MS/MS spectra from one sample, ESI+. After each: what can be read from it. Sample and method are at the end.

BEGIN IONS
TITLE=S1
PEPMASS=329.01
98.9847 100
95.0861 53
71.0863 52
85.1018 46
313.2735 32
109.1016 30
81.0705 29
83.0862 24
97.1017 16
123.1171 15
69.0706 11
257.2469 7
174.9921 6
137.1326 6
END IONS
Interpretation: Small ions: 123.1171 C9H15+, 109.1016 C8H13+, 97.1017 C7H13+, 95.0861 C7H11+, 85.1018 C6H13+, 83.0862 C6H11+, 81.0705 C6H9+, 71.0863 C5H11+, 69.0706 C5H9+. Eluted at 38.3 min.

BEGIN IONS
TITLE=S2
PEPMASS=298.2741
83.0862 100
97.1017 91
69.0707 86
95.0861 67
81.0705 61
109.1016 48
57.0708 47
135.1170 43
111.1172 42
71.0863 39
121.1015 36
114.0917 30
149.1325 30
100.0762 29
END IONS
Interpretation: Small ions: 114.0917 C6H12NO+, 111.1172 C8H15+, 109.1016 C8H13+, 100.0762 C5H10NO+, 97.1017 C7H13+, 95.0861 C7H11+, 83.0862 C6H11+, 81.0705 C6H9+, 71.0863 C5H11+, 69.0707 C5H9+. Eluted at 38.0 min.

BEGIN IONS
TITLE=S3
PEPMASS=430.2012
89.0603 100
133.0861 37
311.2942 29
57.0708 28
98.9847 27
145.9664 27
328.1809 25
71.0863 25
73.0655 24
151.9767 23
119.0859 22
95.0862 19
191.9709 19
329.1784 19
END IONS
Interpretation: Small ions: 119.0859 C9H11+, 95.0862 C7H11+, 89.0603 C4H9O2+, 73.0655 C4H9O+, 71.0863 C5H11+. Often a marker: 89.0603 (polyethylene glycol unit); isomers are possible. Eluted at 38.1 min.

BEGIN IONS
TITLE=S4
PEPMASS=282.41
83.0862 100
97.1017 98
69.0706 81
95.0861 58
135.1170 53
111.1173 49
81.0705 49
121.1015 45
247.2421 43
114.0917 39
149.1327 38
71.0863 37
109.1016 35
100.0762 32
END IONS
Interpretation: Small ions: 81.0705 C6H9+, 71.0863 C5H11+, 69.0706 C5H9+. Eluted at 38.3 min.

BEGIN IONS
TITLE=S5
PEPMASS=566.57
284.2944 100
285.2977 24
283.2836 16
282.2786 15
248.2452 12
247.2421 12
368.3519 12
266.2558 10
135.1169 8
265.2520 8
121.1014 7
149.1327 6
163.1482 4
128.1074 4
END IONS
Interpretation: Small ions: 149.1327 C11H17+, 135.1169 C10H15+, 121.1014 C9H13+. Eluted at 38.3 min.

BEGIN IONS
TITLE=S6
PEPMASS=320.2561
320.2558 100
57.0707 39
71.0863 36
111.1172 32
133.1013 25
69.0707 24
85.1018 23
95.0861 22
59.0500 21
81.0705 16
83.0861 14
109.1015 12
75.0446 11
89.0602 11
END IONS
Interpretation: Small ions: 111.1172 C8H15+, 109.1015 C8H13+, 95.0861 C7H11+, 89.0602 C4H9O2+, 85.1018 C6H13+, 83.0861 C6H11+, 81.0705 C6H9+, 75.0446 C3H7O2+, 71.0863 C5H11+, 69.0707 C5H9+, 57.0707 C4H9+. Often a marker: 89.0602 (polyethylene glycol unit); isomers are possible. Eluted at 38.1 min.

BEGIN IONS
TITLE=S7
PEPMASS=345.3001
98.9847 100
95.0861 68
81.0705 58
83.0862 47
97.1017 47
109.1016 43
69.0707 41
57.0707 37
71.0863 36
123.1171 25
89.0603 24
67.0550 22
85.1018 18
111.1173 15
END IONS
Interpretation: Small ions: 123.1171 C9H15+, 111.1173 C8H15+, 109.1016 C8H13+, 97.1017 C7H13+, 95.0861 C7H11+, 89.0603 C4H9O2+, 85.1018 C6H13+, 83.0862 C6H11+, 81.0705 C6H9+, 71.0863 C5H11+, 69.0707 C5H9+, 67.0550 C5H7+. Often a marker: 89.0603 (polyethylene glycol unit); isomers are possible. Eluted at 38.3 min.

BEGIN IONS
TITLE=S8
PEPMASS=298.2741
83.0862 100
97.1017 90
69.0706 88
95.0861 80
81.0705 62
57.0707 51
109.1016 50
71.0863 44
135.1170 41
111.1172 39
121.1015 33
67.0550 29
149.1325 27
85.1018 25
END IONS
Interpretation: Small ions: 111.1172 C8H15+, 109.1016 C8H13+, 97.1017 C7H13+, 95.0861 C7H11+, 85.1018 C6H13+, 83.0862 C6H11+, 81.0705 C6H9+, 71.0863 C5H11+, 69.0706 C5H9+, 67.0550 C5H7+. Eluted at 38.4 min.

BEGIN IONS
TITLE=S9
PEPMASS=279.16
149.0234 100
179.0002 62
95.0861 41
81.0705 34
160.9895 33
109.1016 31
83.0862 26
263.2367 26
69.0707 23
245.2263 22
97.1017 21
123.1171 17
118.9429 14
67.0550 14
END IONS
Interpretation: Small ions: 123.1171 C9H15+, 109.1016 C8H13+, 97.1017 C7H13+, 95.0861 C7H11+, 83.0862 C6H11+, 81.0705 C6H9+, 69.0707 C5H9+, 67.0550 C5H7+. Eluted at 38.2 min.

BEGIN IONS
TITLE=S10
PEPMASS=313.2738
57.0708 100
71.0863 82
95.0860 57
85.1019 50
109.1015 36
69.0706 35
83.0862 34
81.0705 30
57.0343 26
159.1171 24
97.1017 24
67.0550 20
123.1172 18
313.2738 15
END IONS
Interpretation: Small ions: 123.1172 C9H15+, 109.1015 C8H13+, 97.1017 C7H13+, 95.0860 C7H11+, 85.1019 C6H13+, 83.0862 C6H11+, 81.0705 C6H9+, 71.0863 C5H11+, 69.0706 C5H9+, 67.0550 C5H7+, 57.0343 C3H5O+. Eluted at 38.1 min.

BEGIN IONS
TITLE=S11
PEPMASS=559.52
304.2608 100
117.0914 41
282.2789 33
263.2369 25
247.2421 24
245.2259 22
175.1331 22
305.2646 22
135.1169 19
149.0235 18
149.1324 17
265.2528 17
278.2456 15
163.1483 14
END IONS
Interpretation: Small ions: 163.1483 C12H19+, 135.1169 C10H15+, 117.0914 C6H13O2+. Eluted at 38.1 min.

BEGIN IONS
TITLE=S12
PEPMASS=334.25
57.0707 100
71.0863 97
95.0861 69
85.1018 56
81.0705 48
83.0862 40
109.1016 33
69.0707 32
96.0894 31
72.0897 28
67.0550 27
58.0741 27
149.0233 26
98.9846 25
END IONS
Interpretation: Small ions: 109.1016 C8H13+, 95.0861 C7H11+, 85.1018 C6H13+, 83.0862 C6H11+, 81.0705 C6H9+, 71.0863 C5H11+, 69.0707 C5H9+, 67.0550 C5H7+. Eluted at 38.2 min.

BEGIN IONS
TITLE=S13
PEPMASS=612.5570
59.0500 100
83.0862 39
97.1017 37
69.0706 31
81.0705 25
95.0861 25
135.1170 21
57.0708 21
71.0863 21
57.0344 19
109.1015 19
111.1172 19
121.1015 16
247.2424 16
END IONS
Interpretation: Small ions: 135.1170 C10H15+, 121.1015 C9H13+, 111.1172 C8H15+, 109.1015 C8H13+, 97.1017 C7H13+, 95.0861 C7H11+, 83.0862 C6H11+, 81.0705 C6H9+, 71.0863 C5H11+, 69.0706 C5H9+, 59.0500 C3H7O+. Eluted at 38.3 min.

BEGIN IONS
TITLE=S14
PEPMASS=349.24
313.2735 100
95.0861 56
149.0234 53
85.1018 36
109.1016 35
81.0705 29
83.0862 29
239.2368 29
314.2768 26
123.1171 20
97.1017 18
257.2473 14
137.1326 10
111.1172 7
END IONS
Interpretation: Small ions: 137.1326 C10H17+, 123.1171 C9H15+, 111.1172 C8H15+, 109.1016 C8H13+, 97.1017 C7H13+, 95.0861 C7H11+, 85.1018 C6H13+, 83.0862 C6H11+, 81.0705 C6H9+. Eluted at 38.1 min.

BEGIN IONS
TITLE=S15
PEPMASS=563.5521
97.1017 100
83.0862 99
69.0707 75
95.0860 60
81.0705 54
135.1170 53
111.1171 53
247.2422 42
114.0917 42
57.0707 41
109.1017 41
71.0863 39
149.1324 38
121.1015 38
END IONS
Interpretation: Small ions: 135.1170 C10H15+, 121.1015 C9H13+, 114.0917 C6H12NO+, 111.1171 C8H15+, 109.1017 C8H13+, 97.1017 C7H13+, 95.0860 C7H11+, 83.0862 C6H11+, 81.0705 C6H9+, 71.0863 C5H11+, 69.0707 C5H9+, 57.0707 C4H9+. Eluted at 38.2 min.

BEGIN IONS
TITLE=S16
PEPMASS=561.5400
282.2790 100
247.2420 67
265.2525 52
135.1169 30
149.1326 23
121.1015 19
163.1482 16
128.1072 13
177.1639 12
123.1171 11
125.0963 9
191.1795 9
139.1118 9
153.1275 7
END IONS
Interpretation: Small ions: 149.1326 C11H17+, 135.1169 C10H15+, 128.1072 C7H14NO+, 125.0963 C8H13O+, 123.1171 C9H15+, 121.1015 C9H13+. Eluted at 38.1 min.

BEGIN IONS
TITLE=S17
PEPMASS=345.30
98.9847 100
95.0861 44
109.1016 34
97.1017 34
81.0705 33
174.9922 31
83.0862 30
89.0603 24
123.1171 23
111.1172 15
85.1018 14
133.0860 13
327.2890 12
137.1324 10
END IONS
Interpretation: Small ions: 123.1171 C9H15+, 111.1172 C8H15+, 109.1016 C8H13+, 97.1017 C7H13+, 95.0861 C7H11+, 89.0603 C4H9O2+, 85.1018 C6H13+, 83.0862 C6H11+, 81.0705 C6H9+. Often a marker: 89.0603 (polyethylene glycol unit); isomers are possible. Eluted at 38.1 min.

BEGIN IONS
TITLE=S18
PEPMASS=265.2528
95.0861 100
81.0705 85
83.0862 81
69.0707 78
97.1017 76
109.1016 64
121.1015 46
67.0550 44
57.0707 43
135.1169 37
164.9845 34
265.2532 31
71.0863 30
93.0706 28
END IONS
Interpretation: Small ions: 135.1169 C10H15+, 121.1015 C9H13+, 109.1016 C8H13+, 97.1017 C7H13+, 95.0861 C7H11+, 93.0706 C7H9+, 83.0862 C6H11+, 81.0705 C6H9+, 71.0863 C5H11+, 69.0707 C5H9+, 67.0550 C5H7+. Eluted at 38.0 min.

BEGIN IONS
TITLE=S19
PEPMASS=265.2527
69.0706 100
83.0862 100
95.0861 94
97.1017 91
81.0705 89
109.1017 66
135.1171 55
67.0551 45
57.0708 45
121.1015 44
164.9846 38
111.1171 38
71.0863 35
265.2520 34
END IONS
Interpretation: Small ions: 135.1171 C10H15+, 121.1015 C9H13+, 111.1171 C8H15+, 109.1017 C8H13+, 97.1017 C7H13+, 95.0861 C7H11+, 83.0862 C6H11+, 81.0705 C6H9+, 71.0863 C5H11+, 69.0706 C5H9+, 67.0551 C5H7+. Eluted at 38.2 min.

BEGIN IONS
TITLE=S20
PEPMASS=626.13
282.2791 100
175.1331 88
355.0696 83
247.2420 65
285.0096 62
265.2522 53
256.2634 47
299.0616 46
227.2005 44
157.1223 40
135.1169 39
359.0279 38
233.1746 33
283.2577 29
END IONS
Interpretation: Likely siloxane background ion. Estimated probability 0.95. Eluted at 38.3 min.

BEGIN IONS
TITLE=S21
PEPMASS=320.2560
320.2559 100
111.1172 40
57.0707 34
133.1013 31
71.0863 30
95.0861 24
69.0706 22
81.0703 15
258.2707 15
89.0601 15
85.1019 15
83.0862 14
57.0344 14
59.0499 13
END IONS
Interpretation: Small ions: 111.1172 C8H15+, 95.0861 C7H11+, 89.0601 C4H9O2+, 85.1019 C6H13+, 83.0862 C6H11+, 81.0703 C6H9+, 71.0863 C5H11+, 69.0706 C5H9+, 59.0499 C3H7O+. Often a marker: 89.0601 (polyethylene glycol unit); isomers are possible. Eluted at 38.3 min.

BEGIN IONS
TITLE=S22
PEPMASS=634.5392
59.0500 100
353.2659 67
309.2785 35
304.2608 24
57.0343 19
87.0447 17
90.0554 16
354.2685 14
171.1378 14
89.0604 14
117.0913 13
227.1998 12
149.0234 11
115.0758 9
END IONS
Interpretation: Small ions: 117.0913 C6H13O2+, 115.0758 C6H11O2+, 90.0554 C3H8NO2+, 89.0604 C4H9O2+, 87.0447 C4H7O2+, 59.0500 C3H7O+, 57.0343 C3H5O+. Eluted at 38.2 min.

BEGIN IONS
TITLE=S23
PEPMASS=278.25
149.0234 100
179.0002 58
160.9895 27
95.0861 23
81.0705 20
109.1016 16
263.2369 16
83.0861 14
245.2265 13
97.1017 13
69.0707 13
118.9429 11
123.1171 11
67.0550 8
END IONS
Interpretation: Small ions: 123.1171 C9H15+, 109.1016 C8H13+, 97.1017 C7H13+, 95.0861 C7H11+, 83.0861 C6H11+, 81.0705 C6H9+, 69.0707 C5H9+, 67.0550 C5H7+. Eluted at 38.2 min.

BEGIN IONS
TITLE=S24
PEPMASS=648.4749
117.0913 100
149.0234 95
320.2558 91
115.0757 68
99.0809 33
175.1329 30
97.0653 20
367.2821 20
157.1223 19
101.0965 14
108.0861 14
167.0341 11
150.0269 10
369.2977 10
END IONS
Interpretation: Small ions: 117.0913 C6H13O2+, 115.0757 C6H11O2+, 101.0965 C6H13O+, 99.0809 C6H11O+, 97.0653 C6H9O+. Eluted at 38.0 min.

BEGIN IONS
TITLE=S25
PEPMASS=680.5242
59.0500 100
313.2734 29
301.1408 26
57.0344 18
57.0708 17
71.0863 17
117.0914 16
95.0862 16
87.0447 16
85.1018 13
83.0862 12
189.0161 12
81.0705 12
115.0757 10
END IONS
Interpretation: Small ions: 117.0914 C6H13O2+, 115.0757 C6H11O2+, 95.0862 C7H11+, 87.0447 C4H7O2+, 85.1018 C6H13+, 83.0862 C6H11+, 81.0705 C6H9+, 71.0863 C5H11+, 59.0500 C3H7O+. Eluted at 38.2 min.

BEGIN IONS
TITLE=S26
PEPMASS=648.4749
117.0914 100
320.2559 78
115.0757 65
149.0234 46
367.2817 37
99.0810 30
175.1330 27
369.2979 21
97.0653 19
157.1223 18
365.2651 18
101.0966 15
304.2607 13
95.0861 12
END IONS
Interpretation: Small ions: 117.0914 C6H13O2+, 115.0757 C6H11O2+, 101.0966 C6H13O+, 99.0810 C6H11O+, 97.0653 C6H9O+, 95.0861 C7H11+. Eluted at 38.2 min.

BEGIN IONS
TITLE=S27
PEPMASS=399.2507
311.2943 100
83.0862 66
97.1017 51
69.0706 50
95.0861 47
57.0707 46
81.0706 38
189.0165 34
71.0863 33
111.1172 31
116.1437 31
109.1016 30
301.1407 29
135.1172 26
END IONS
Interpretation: Small ions: 135.1172 C10H15+, 116.1437 C7H18N+, 111.1172 C8H15+, 109.1016 C8H13+, 97.1017 C7H13+, 95.0861 C7H11+, 83.0862 C6H11+, 81.0706 C6H9+, 71.0863 C5H11+, 69.0706 C5H9+. Eluted at 38.1 min.

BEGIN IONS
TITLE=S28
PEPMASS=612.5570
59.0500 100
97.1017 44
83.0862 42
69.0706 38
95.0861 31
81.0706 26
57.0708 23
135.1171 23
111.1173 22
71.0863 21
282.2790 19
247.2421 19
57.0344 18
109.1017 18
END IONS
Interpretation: Small ions: 135.1171 C10H15+, 111.1173 C8H15+, 109.1017 C8H13+, 97.1017 C7H13+, 95.0861 C7H11+, 83.0862 C6H11+, 81.0706 C6H9+, 71.0863 C5H11+, 69.0706 C5H9+, 59.0500 C3H7O+. Eluted at 38.2 min.

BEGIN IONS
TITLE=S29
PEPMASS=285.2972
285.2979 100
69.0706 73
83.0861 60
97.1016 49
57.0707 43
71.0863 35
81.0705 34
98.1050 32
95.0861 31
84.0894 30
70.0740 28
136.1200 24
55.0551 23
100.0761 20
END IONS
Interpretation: Small ions: 83.0861 C6H11+, 81.0705 C6H9+, 71.0863 C5H11+, 69.0706 C5H9+. Eluted at 38.4 min.

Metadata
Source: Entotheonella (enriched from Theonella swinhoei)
Instrument: Q Exactive
Study: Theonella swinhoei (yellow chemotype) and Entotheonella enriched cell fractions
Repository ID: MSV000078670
